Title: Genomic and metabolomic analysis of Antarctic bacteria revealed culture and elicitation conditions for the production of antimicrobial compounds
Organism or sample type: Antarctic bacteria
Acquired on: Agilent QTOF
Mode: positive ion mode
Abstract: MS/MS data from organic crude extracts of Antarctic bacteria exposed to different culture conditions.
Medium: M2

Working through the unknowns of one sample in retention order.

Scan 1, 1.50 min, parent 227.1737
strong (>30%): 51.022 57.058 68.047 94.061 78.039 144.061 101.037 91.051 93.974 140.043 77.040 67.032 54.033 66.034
Ion formula probably C12H23N2O2+. This scan alone may not settle the call. Much of the strong signal is not assigned to this ion.

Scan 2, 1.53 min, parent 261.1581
strong (>30%): 77.037 [C6H5+ (C9H16N2O2 lost)] 103.052 85.040 [C3H5N2O+ (C12H16O lost)] 78.045 91.054 [C7H7+ (C8H14N2O2 lost)]
medium (5-30%): 58.027 [C2H4NO+] 128.045 89.036 51.024 [C4H3+] 65.037 [C5H5+ (C10H16N2O2 lost)] 179.055 192.058 129.061 127.054 [C10H7+ (C5H14N2O2 lost)]
Likely formula C15H20N2O2 ([M+H]+, ion C15H21N2O2+). This scan alone may not settle the call. Confidence 0.75.

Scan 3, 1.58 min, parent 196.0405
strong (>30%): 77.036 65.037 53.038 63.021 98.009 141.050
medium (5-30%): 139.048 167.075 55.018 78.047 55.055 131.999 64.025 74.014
Fragments with one fitting formula: 55.018 C3H3O+.

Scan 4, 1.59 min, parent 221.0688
strong (>30%): 115.052 113.036 140.048 89.038 [C7H5+ (C5H5N2NaO lost)] 139.051 164.047 114.044 138.044 165.052 65.036
medium (5-30%): 63.023 [C5H3+ (C7H7N2NaO lost)] 51.022 77.039 [C6H5+ (C6H5N2NaO lost)] 90.042
Ion formula probably C12H10N2NaO+. Another ion of the same compound would help confirm this. Confidence 0.71.

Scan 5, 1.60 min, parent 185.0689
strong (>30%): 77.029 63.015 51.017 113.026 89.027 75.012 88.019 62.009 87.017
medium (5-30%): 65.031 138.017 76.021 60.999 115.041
The ion is C11H9N2O+. This scan alone may not settle the call. Much of the strong signal is not assigned to this ion.

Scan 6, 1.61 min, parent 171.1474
strong (>30%): 51.023 [C4H3+ (C5H16N2O lost)] 75.023 57.016 91.056
medium (5-30%): 65.039 [C5H5+ (C4H14N2O lost)] 74.015 75.008 104.047 55.053 [C4H7+ (C5H12N2O lost)] 62.015 77.038 [C6H5+ (C3H14N2O lost)] 52.020 [C3H2N+ (C6H17NO lost)] 100.032 125.035
Likely formula C9H18N2O ([M+H]+, ion C9H19N2O+). This scan alone may not settle the call. Confidence 0.75.

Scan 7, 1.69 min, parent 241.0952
strong (>30%): 140.049 [C10H6N+ (C4H7NO2 lost)] 115.052 113.036 114.038
medium (5-30%): 89.036 [C2H5N2O2+ (C12H8 lost)] 90.032 [C6H4N+ (C8H9NO2 lost)] 168.063 141.051 91.052 [C7H7+ (C7H6N2O2 lost)] 87.023 167.059 [C11H7N2+ (C3H6O2 lost)] 63.024 [C5H3+ (C9H10N2O2 lost)] 139.052 [C11H7+ (C3H6N2O2 lost)] 66.042
Ion formula probably C14H13N2O2+. This scan alone may not settle the call. Confidence 0.70.
Candidates for C14H12N2O2 [M+H]+, with the chance of each: CCOC(=O)c1cc2c(cn1)[nH]c1ccccc12 (0.21); ethyl (E)-2-cyano-3-(1H-indol-3-yl)prop-2-enoate, CCOC(=O)C(C#N)=Cc1c[nH]c2ccccc12 (0.03); something else (0.76)

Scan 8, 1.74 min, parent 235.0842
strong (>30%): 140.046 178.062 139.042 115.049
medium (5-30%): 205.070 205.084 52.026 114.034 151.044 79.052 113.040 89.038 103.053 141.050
The ion is C15H11N2O+. This scan alone may not settle the call. Much of the strong signal is not assigned to this ion.
